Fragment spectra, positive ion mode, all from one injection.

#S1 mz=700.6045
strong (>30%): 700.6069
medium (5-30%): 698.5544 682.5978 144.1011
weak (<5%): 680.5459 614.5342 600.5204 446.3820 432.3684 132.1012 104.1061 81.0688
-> Tentative composition C41H82NO7+. Elutes at 1210 s.
Peak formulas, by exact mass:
81.0688 = C6H9+
104.1061 = C5H14NO+
132.1012 = C6H14NO2+
144.1011 = C7H14NO2+
432.3684 = C24H50NO5+
446.3820 = C25H52NO5+
600.5204 = C35H70NO6+
614.5342 = C36H72NO6+ loss of C5H10O
682.5978 = C41H80NO6+ loss of H2O
700.6069 = C41H82NO7+ precursor

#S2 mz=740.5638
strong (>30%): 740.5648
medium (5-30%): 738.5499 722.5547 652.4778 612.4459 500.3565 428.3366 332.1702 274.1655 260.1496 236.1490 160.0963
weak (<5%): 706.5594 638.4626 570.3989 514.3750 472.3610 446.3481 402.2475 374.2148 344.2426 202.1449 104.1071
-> Mass differences fit H2O to 722.5547. Formula candidates: C42H78NO9+ (97% of fragment height); C40H79NNaO9+ (93% of fragment height). The first would be C42H77NO9 as [M+H]+. Assuming C42H78NO9+: main product ions: 722.5547 C42H76NO8+, 652.4778 C37H66NO8+, 638.4626 C36H64NO8+, 612.4459 C34H62NO8+, 570.3989 C31H56NO8+, 514.3750 C28H52NO7+, 500.3565 C27H50NO7+, 472.3610 C26H50NO6+, 446.3481 C24H48NO6+, 428.3366 C24H46NO5+, 402.2475 C20H36NO7+, 374.2148 C18H32NO7+, 344.2426 C18H34NO5+, 332.1702 C15H26NO7+, 274.1655 C13H24NO5+, 260.1496 C12H22NO5+, 236.1490 C10H22NO5+, 160.0963 C7H14NO3+, 104.1071 C5H14NO+. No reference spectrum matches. Elutes at 1207 s.

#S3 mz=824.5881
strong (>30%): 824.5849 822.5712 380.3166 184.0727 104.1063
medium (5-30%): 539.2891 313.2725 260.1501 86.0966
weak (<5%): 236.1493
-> Fragments with one fitting formula: 104.1063 C5H14NO+, 86.0966 C5H12N+. Commonly read as 104.1063 (choline), though other structures fit. No confident formula. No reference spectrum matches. Elutes at 1174 s.

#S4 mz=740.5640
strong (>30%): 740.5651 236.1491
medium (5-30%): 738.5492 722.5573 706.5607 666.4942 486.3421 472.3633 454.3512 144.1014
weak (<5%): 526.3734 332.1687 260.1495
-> Formula candidates: C42H78NO9+ (100% of fragment height). The first would be C42H77NO9 as [M+H]+. Assuming C42H78NO9+: peaks explained: 722.5573 C42H76NO8+, 666.4942 C38H68NO8+, 526.3734 C29H52NO7+, 486.3421 C26H48NO7+, 472.3633 C26H50NO6+, 454.3512 C26H48NO5+, 332.1687 C15H26NO7+, 260.1495 C12H22NO5+, 236.1491 C10H22NO5+, 144.1014 C7H14NO2+. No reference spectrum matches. Elutes at 1187 s.

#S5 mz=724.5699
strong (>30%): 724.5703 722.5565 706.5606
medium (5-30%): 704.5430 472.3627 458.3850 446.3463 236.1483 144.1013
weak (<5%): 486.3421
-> Mass differences fit H2O to 706.5606. Formula candidates: C42H78NO8+ (100% of fragment height); C40H79NNaO8+ (100% of fragment height). The first would be C42H77NO8 as [M+H]+. Assuming C42H78NO8+: fragments: 706.5606 C42H76NO7+, 486.3421 C26H48NO7+, 472.3627 C26H50NO6+, 458.3850 C26H52NO5+, 446.3463 C24H48NO6+, 236.1483 C10H22NO5+, 144.1013 C7H14NO2+. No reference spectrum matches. Elutes at 1210 s.

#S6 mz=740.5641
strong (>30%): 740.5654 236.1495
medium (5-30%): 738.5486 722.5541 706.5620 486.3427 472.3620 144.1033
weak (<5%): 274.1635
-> Mass differences fit H2O to 722.5541. Formula candidates: C42H78NO9+ (91% of fragment height). The first would be C42H77NO9 as [M+H]+. Assuming C42H78NO9+: peaks explained: 722.5541 C42H76NO8+, 486.3427 C26H48NO7+, 472.3620 C26H50NO6+, 274.1635 C13H24NO5+, 236.1495 C10H22NO5+. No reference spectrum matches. Elutes at 1178 s.

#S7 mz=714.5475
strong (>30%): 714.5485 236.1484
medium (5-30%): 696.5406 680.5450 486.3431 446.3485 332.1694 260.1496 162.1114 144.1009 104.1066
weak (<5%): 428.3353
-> Formula candidates: C40H76NO9+ (100% of fragment height). The first would be C40H75NO9 as [M+H]+. Assuming C40H76NO9+: assigned ions: 696.5406 C40H74NO8+, 486.3431 C26H48NO7+, 446.3485 C24H48NO6+, 428.3353 C24H46NO5+, 332.1694 C15H26NO7+, 260.1496 C12H22NO5+, 236.1484 C10H22NO5+, 162.1114 C7H16NO3+, 144.1009 C7H14NO2+, 104.1066 C5H14NO+. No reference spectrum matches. Elutes at 1178 s.

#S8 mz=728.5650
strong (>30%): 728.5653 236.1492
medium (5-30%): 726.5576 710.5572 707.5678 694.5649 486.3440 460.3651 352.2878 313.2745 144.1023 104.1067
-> Fragments with one fitting formula: 144.1023 C7H14NO2+, 104.1067 C5H14NO+. Commonly read as 104.1067 (choline), though other structures fit. No confident formula. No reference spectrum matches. Elutes at 1197 s.

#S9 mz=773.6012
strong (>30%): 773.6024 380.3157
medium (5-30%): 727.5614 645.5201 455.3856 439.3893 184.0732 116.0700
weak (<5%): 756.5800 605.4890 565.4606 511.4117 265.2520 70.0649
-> Mass differences fit C2H6O to 727.5614. Fragments with one fitting formula: 116.0700 C5H10NO2+. No confident formula. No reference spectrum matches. Elutes at 1210 s.

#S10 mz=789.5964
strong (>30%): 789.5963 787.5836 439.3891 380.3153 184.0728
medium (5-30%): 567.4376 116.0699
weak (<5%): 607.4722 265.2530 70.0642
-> Fragments with one fitting formula: 116.0699 C5H10NO2+, 70.0642 C4H8N+. No confident formula. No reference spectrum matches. Elutes at 1175 s.

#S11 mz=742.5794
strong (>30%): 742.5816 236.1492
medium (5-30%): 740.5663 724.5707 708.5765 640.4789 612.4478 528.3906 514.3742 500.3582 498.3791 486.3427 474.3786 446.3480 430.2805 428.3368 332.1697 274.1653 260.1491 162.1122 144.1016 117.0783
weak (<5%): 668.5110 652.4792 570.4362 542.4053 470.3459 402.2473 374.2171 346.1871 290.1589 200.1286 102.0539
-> Mass differences fit H2O to 724.5707. Formula candidates: C42H80NO9+ (100% of fragment height). The first would be C42H79NO9 as [M+H]+. Assuming C42H80NO9+: fragments: 724.5707 C42H78NO8+, 668.5110 C38H70NO8+, 640.4789 C36H66NO8+, 612.4478 C34H62NO8+, 542.4053 C30H56NO7+, 528.3906 C29H54NO7+, 514.3742 C28H52NO7+, 500.3582 C27H50NO7+, 498.3791 C28H52NO6+, 486.3427 C26H48NO7+, 474.3786 C26H52NO6+, 470.3459 C26H48NO6+, 446.3480 C24H48NO6+, 430.2805 C22H40NO7+, 428.3368 C24H46NO5+, 402.2473 C20H36NO7+, 374.2171 C18H32NO7+, 346.1871 C16H28NO7+, 332.1697 C15H26NO7+, 290.1589 C13H24NO6+, 274.1653 C13H24NO5+, 260.1491 C12H22NO5+, 236.1492 C10H22NO5+, 200.1286 C10H18NO3+, 162.1122 C7H16NO3+, 144.1016 C7H14NO2+, 102.0539 C4H8NO2+. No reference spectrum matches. Elutes at 1214 s.

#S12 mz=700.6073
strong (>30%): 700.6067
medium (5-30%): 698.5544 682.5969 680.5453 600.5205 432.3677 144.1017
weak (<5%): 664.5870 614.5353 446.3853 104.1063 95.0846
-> Tentative composition C41H82NO7+. Elutes at 1209 s.
Peak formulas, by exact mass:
95.0846 = C7H11+
104.1063 = C5H14NO+
144.1017 = C7H14NO2+
432.3677 = C24H50NO5+
446.3853 = C25H52NO5+
600.5205 = C35H70NO6+
614.5353 = C36H72NO6+ loss of C5H10O
664.5870 = C41H78NO5+ loss of 2 H2O
682.5969 = C41H80NO6+ loss of H2O
700.6067 = C41H82NO7+ precursor

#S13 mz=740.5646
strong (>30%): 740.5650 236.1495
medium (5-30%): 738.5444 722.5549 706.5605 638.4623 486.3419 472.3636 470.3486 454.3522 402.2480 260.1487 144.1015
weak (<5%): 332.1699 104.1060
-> Mass differences fit H2O to 722.5549. Formula candidates: C42H78NO9+ (94% of fragment height); C40H79NNaO9+ (100% of fragment height). The first would be C42H77NO9 as [M+H]+. Assuming C42H78NO9+: assigned ions: 722.5549 C42H76NO8+, 638.4623 C36H64NO8+, 486.3419 C26H48NO7+, 472.3636 C26H50NO6+, 470.3486 C26H48NO6+, 454.3522 C26H48NO5+, 402.2480 C20H36NO7+, 332.1699 C15H26NO7+, 260.1487 C12H22NO5+, 236.1495 C10H22NO5+, 144.1015 C7H14NO2+, 104.1060 C5H14NO+. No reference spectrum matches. Elutes at 1188 s.

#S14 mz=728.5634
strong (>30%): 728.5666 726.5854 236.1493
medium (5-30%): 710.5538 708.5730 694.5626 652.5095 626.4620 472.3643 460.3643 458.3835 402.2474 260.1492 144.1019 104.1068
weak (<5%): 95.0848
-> Mass differences fit H2O to 710.5538. Fragments with one fitting formula: 144.1019 C7H14NO2+, 104.1068 C5H14NO+, 95.0848 C7H11+. No confident formula. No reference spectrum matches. Elutes at 1205 s.

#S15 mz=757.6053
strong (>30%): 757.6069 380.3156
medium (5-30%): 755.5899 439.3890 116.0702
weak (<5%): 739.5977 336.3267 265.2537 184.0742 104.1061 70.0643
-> Fragments with one fitting formula: 116.0702 C5H10NO2+. Formula candidates: C46H81N2O6+ (89% of fragment height). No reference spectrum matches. Elutes at 1214 s.

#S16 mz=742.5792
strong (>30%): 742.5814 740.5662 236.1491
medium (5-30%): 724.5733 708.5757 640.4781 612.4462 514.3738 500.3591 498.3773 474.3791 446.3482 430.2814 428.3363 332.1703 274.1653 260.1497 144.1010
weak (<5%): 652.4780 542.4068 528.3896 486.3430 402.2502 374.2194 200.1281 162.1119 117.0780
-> Formula candidates: C42H80NO9+ (96% of fragment height). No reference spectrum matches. Elutes at 1213 s.

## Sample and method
Sample origin: Dichothrix
Instrument: impact II
Preparation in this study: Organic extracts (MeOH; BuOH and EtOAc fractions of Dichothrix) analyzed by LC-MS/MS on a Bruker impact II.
Sample metadata: extract: butanol
Dataset: Sea Urchin Feeding studies
